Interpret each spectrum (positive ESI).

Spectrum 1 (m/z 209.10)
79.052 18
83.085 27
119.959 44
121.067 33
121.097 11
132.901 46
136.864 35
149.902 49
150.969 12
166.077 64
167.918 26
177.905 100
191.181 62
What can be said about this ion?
Reads as inorganic or metal-containing ion. A better scan would help confirm this. RT = 18.9 min

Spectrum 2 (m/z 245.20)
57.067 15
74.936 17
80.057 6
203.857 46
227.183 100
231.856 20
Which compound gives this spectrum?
Reads as inorganic or metal-containing ion. A better scan would help confirm this. RT = 18.9 min

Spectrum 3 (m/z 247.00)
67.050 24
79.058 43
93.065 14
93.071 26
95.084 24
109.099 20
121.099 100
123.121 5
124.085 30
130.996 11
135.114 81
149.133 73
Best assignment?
Reads as inorganic or metal-containing ion. A better scan would help confirm this. RT = 18.9 min

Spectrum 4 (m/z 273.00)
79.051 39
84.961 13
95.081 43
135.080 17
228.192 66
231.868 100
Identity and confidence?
Reads as inorganic or metal-containing ion. A better scan would help confirm this. RT = 18.9 min

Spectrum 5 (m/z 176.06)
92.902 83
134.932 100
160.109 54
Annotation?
Reads as inorganic or metal-containing ion. A better scan would help confirm this. RT = 18.9 min

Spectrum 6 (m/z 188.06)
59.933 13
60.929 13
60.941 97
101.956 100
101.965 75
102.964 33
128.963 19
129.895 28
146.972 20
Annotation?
Reads as inorganic or metal-containing ion. A better scan would help confirm this. RT = 18.9 min

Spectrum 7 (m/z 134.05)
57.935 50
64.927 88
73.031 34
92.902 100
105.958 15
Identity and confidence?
Reads as inorganic or metal-containing ion. RT = 18.9 min

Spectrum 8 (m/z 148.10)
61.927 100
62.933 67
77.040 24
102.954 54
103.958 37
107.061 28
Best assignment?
Reads as inorganic or metal-containing ion. RT = 18.9 min

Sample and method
Organism or sample type: Mus musculus
MS platform: ABI Sciex 5600 TripleTOF
Study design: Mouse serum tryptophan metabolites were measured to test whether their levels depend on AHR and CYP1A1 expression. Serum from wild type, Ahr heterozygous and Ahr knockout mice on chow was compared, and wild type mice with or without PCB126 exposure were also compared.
Sample: genotype: Ahr heterozygous (Ahr+/-); material: serum; treatment: none (chow diet); chromatography: Reversed phase; ACQUITY UPLC BEH C18 (100 x 2.1mm,1.7um)
Study: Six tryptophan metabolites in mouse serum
